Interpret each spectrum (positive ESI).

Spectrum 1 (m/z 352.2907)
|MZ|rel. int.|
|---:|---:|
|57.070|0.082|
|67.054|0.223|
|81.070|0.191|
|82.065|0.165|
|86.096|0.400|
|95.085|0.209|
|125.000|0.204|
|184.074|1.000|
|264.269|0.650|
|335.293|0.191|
Low-mass fragments fit 95.085 C7H11+, 86.096 C5H12N+, 82.065 C5H8N+, 81.070 C6H9+, 67.054 C5H7+, 57.070 C4H9+. Retention 218 s.

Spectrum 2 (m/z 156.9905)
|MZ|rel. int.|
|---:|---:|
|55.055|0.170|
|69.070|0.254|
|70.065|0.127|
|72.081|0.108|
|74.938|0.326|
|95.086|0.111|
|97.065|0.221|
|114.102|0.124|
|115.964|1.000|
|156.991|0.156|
Reads as inorganic or metal-containing ion. Estimated probability 0.80. Retention 219 s.

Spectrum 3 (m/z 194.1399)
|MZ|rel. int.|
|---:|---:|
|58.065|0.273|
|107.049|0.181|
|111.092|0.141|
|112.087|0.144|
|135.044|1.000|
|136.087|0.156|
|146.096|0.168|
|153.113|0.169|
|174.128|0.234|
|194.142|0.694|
Low-mass fragments fit 153.113 C7H13N4+, 136.087 C7H10N3+, 112.087 C5H10N3+, 111.092 C6H11N2+, 58.065 C3H8N+. Retention 219 s.

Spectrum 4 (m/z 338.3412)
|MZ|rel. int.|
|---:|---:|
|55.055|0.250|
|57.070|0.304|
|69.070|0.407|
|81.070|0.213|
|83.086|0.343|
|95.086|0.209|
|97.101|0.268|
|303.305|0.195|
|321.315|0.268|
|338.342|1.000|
Precursor loses NH3 to 321.315, H2O + NH3 to 303.305. C22H44NO+; most likely C22H43NO as [M+H]+. No structure assigned. Class: Fatty Acyls. Estimated probability 0.93. Retention 220 s.

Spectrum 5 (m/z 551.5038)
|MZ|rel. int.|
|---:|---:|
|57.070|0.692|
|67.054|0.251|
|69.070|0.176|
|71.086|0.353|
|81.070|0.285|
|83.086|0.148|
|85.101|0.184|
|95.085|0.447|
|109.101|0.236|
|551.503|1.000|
Best ion formula, uncertain: C35H67O4+. Retention 224 s.

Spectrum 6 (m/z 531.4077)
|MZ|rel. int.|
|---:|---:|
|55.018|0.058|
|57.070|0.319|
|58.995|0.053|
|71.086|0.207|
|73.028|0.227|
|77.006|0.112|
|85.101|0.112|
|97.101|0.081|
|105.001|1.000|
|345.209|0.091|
[M+H]+ of C30H58O5S; probably CCCCCCCCCCCCOC(=O)CCSCCC(=O)OCCCCCCC(O)CCCCC or a near isomer. Class: Carboxylic acids and derivatives. Estimated probability 0.87. Retention 226 s.
Ranked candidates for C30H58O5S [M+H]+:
Didodecyl 3,3'-sulphinylbispropionate, CCCCCCCCCCCCOC(=O)CC[S+]([O-])CCC(=O)OCCCCCCCCCCCC (0.30)
CCCCCCCCCCCCOC(=O)CCSCCC(=O)OCCCCCCC(O)CCCCC (0.05)
CCCCCCCCCCCCOC(=O)CCSCC(O)C(=O)OCCCCCCCCCCCC (0.04)
CC(C)CCCCCCCCCOC(=O)CC[S+]([O-])CCC(=O)OCCCCCCCCCC(C)C (in silico) (0.03)
CCCCCCCCCCCCOC(=O)CCSCCC(=O)OCCCCCCCCCCCCO (in silico) (0.03)
none of these (0.55)

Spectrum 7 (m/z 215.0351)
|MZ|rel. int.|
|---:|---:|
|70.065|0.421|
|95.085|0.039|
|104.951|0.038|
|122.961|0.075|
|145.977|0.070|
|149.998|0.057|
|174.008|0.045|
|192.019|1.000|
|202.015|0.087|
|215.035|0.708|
Likely iron adduct ion: FeC6H13N3O2+. Estimated probability 0.89. Retention 231 s.

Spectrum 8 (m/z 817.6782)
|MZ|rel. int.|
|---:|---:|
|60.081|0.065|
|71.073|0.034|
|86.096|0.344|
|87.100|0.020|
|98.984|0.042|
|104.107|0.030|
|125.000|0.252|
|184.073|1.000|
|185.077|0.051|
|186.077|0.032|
Best ion formula, uncertain: C46H94N2O7P+. This ion alone may not settle the call. Estimated probability 0.71. Retention 239 s.

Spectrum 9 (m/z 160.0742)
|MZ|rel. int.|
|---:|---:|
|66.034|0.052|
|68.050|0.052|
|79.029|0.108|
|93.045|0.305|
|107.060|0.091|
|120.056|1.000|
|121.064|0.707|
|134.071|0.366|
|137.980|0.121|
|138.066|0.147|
Low-mass fragments fit 120.056 C6H6N3+, 93.045 C5H5N2+, 68.050 C4H6N+, 66.034 C4H4N+. Retention 246 s.

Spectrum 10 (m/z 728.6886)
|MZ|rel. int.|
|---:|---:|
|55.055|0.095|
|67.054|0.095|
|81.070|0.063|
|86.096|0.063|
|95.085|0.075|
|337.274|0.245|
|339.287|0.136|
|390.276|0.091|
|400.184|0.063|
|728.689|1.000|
A weak lead: Cer 46:1;O2, C46H91NO3, [M+Na]+. This ion alone may not settle the call. Estimated probability 0.54. Retention 248 s.

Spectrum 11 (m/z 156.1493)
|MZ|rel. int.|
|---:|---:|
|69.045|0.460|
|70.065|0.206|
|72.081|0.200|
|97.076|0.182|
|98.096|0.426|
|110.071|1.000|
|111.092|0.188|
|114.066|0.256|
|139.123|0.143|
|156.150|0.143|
Precursor loses NH3 to 139.123, C2H7N to 111.092, C3H9N to 97.076. C8H18N3+; most likely C8H17N3 as [M+H]+. No structure assigned. Estimated probability 0.81. Retention 254 s.

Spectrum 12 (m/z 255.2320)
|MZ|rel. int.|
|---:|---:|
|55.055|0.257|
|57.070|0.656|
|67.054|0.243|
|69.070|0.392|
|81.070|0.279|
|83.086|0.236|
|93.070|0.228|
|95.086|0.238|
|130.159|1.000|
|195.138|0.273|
Ion formula C16H31O2+; adduct and structure open. Class: Fatty Acyls. Estimated probability 1.00. Retention 258 s.

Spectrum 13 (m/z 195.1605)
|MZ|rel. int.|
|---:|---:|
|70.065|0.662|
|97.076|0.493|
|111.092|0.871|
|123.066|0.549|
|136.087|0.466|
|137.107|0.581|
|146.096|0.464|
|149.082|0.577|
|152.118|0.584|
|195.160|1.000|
Precursor loses C3H9N to 136.087. Best ion formula, uncertain: C10H19N4+. Estimated probability 0.75. Retention 259 s.

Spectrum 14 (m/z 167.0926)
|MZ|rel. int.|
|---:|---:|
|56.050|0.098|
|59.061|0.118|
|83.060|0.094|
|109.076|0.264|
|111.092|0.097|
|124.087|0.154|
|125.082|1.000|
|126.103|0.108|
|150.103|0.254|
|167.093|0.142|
Precursor loses C2H2O to 125.082, HNCO to 124.087. C7H11N4O+; most likely C7H10N4O as [M+H]+. No structure assigned. Class: Organonitrogen compounds. Estimated probability 0.89. Retention 268 s.
Ranked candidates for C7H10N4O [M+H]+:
CC(=O)Nc1nc(C)nc(C)n1 (in silico) (0.09)
CC(=O)Nc1nnc(C)c(C)n1 (in silico) (0.05)
N-(4-amino-2-methylpyrimidin-5-yl)acetamide, CC(=O)Nc1cnc(C)nc1N (0.04)
none of these (0.82)

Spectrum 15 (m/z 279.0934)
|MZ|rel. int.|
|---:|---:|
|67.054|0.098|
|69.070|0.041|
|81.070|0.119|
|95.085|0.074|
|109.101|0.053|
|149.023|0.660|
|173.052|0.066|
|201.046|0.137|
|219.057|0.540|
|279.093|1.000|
Precursor loses C6H6 to 201.046. Best ion formula, uncertain: C18H16OP+. Retention 270 s.

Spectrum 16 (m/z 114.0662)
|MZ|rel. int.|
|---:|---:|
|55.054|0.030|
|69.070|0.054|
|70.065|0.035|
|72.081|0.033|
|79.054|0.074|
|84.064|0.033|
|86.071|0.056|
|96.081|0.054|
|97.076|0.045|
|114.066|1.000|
Precursor loses CO to 86.071. Ion formula C4H8N3O+; adduct and structure open. Retention 279 s.

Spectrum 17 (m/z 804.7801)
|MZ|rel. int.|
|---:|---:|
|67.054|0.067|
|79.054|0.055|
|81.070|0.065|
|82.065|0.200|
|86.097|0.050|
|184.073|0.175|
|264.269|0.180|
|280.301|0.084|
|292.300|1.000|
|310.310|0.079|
Best ion formula, uncertain: C52H102NO4+. This scan alone may not settle the call. Estimated probability 0.74. Retention 281 s.

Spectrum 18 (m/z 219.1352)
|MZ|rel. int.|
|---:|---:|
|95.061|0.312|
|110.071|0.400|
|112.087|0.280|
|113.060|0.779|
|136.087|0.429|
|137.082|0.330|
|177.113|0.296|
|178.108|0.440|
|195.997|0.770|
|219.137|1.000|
The ion at 110.071 would be the monomer if this is a proton-bound dimer. Low-mass fragments fit 137.082 C6H9N4+, 136.087 C7H10N3+, 113.060 C6H9O2+, 112.087 C5H10N3+, 110.071 C5H8N3+. Retention 288 s.

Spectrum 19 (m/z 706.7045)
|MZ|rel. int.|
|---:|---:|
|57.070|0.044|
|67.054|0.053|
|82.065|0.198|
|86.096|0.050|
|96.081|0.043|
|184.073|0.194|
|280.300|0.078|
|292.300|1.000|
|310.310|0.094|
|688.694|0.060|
A weak lead: Cer 46:1;O2, C46H91NO3, [M+H]+. Estimated probability 0.60. Retention 289 s.

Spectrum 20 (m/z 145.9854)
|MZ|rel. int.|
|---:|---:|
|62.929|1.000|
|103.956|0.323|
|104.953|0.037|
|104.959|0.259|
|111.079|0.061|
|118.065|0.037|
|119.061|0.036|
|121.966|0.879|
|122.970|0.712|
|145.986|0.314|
Reads as inorganic or metal-containing ion. Estimated probability 0.80. Retention 289 s.

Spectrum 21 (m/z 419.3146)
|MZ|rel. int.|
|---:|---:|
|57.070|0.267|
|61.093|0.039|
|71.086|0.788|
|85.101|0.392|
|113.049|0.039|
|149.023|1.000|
Low-mass fragments fit 85.101 C6H13+, 71.086 C5H11+, 57.070 C4H9+. Candidate ion formulas, none certain: C26H43O4+ 0.74. The first would be C26H42O4 as [M+H]+. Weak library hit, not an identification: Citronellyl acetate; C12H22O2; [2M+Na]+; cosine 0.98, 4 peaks. Retention 291 s.

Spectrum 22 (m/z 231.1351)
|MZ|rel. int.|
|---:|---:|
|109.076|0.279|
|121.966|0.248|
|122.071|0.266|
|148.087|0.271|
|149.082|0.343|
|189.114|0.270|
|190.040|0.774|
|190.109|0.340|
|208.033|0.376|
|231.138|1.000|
Low-mass fragments fit 148.087 C8H10N3+, 122.071 C6H8N3+, 109.076 C6H9N2+. Retention 292 s.

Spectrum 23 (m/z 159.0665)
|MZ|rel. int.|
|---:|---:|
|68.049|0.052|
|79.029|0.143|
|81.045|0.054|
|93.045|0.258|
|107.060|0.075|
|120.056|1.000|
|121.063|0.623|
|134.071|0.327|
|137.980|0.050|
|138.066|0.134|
Best ion formula, uncertain: C8H7N4+. The call may need more than this one scan. Estimated probability 0.79. Retention 305 s.

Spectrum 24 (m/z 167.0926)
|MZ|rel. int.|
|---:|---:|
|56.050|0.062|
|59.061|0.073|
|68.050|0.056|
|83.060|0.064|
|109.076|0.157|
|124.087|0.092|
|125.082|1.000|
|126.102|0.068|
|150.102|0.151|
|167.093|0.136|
Precursor loses C2H2O to 125.082. C7H11N4O+; most likely C7H10N4O as [M+H]+. No structure assigned. Class: Organonitrogen compounds. Estimated probability 0.90. Retention 307 s.
Ranked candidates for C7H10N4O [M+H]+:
CC(=O)Nc1nc(C)nc(C)n1 (in silico) (0.09)
CC(=O)Nc1nnc(C)c(C)n1 (in silico) (0.05)
N-(4-amino-2-methylpyrimidin-5-yl)acetamide, CC(=O)Nc1cnc(C)nc1N (0.04)
none of these (0.82)

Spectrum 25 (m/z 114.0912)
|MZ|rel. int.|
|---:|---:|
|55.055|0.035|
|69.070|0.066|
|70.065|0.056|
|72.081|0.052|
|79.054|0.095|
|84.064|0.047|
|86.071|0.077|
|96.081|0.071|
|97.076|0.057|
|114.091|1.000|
Precursor loses H2O to 96.081, H2O + NH3 to 79.054, C2H2O to 72.081, CH3NO to 69.070. C6H12NO+; most likely C6H11NO as [M+H]+. No structure assigned. Estimated probability 0.81. Retention 309 s.
Ranked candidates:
Caprolactam, OC1=NCCCCC1 as [M+H]+ (0.09)
Leucine, CC(C)CC(N)C(=O)O as [M+H-H2O]+ (0.05)
Cyclohexanone oxime, ON=C1CCCCC1 as [M+H]+ (0.03)
none of these (0.83)

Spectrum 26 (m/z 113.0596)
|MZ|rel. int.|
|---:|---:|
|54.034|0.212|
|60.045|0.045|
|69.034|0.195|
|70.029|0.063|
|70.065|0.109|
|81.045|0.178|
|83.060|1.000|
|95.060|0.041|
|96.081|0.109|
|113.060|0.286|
Low-mass fragments fit 83.060 C4H7N2+, 81.045 C4H5N2+, 70.029 C3H4NO+, 69.034 C4H5O+, 54.034 C3H4N+. Retention 311 s.

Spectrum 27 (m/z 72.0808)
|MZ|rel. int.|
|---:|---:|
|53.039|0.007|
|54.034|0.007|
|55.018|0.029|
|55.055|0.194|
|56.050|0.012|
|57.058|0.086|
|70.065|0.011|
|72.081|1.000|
Precursor loses NH3 to 55.055. C4H10N+; most likely C4H9N as [M+H]+. No structure assigned. Estimated probability 0.90. Retention 314 s.
Ranked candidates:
Pyrrolidine, C1CCNC1 as [M+H]+ (0.24)
1-amino-2-methylpropan-2-ol, CC(C)(O)CN as [M+H-H2O]+ (0.05)
none of these (0.71)

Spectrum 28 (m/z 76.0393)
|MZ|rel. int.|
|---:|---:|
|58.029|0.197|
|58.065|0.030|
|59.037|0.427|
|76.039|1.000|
Precursor loses H2O to 58.029. C2H6NO2+; most likely C2H5NO2 as [M+H]+. No structure assigned. This scan alone may not settle the call. Estimated probability 0.92. Retention 316 s.
Ranked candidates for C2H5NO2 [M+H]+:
aci-nitroethane, CC=[N+]([O-])O (0.19)
Acetohydroxamic acid, CC(=O)NO (0.10)
N-hydroxy-N-methylformamide, CN(O)C=O (0.04)
N-methoxymethanimine oxide, C=[N+]([O-])OC (0.03)
none of these (0.64)

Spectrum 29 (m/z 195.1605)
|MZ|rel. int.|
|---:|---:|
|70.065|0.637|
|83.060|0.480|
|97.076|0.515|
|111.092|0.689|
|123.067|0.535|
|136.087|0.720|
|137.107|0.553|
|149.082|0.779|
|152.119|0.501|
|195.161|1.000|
Precursor loses C3H9N to 136.087. Best ion formula, uncertain: C10H19N4+. Estimated probability 0.75. Retention 318 s.

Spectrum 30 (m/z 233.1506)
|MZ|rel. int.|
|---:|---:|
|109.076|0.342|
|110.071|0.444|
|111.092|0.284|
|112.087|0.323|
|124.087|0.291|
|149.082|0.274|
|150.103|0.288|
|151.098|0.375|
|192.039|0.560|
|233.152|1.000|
Ion formula C11H17N6+; adduct and structure open. This ion alone may not settle the call. Estimated probability 0.97. Retention 319 s.

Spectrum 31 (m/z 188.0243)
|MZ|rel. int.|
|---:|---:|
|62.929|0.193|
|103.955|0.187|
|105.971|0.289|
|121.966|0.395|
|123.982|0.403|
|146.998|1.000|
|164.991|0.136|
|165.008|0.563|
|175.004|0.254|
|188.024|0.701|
Likely iron adduct ion: FeC5H12N2O2+. This scan alone may not settle the call. Estimated probability 0.79. Retention 319 s.

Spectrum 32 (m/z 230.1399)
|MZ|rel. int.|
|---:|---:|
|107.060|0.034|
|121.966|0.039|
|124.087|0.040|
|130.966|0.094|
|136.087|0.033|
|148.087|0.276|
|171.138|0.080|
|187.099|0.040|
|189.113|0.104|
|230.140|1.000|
Best ion formula, uncertain: C12H16N5+. Estimated probability 0.75. Retention 320 s.

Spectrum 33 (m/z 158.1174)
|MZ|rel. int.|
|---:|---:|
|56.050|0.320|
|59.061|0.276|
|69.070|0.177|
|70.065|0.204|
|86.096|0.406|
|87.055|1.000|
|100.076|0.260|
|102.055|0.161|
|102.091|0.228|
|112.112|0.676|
Precursor loses CH2O2 to 112.112, C4H8 to 102.055. C8H16NO2+; most likely C8H15NO2 as [M+H]+. No structure assigned. Estimated probability 0.82. Retention 326 s.
Ranked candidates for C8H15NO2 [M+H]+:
2-(ethenylamino)-4-methylpentanoic acid, C=CNC(CC(C)C)C(=O)O (0.12)
2-methyl-4-(2-methylpropyl)-1,3-oxazolidin-5-one, CC(C)CC1NC(C)OC1=O (0.04)
none of these (0.84)

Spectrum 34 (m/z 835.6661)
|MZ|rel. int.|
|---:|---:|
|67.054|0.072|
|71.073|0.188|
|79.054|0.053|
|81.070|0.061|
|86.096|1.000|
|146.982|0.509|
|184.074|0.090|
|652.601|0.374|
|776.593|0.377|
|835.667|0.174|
Precursor loses C3H9N to 776.593. C47H93N2NaO6P+; most likely C47H93N2O6P as [M+Na]+. No structure assigned. Estimated probability 0.89. Retention 334 s.

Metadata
Species: Mus musculus
Instrument: Q Exactive
Study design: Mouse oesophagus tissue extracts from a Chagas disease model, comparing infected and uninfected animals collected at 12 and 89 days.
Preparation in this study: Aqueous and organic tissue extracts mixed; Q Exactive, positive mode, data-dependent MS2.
Sample: extract: aqueous and organic extracts mixed; method: Q Exactive, positive mode, ddMS2; material: oesophagus tissue
Data set: Mice GIMap Oesophagus Positive
Accession: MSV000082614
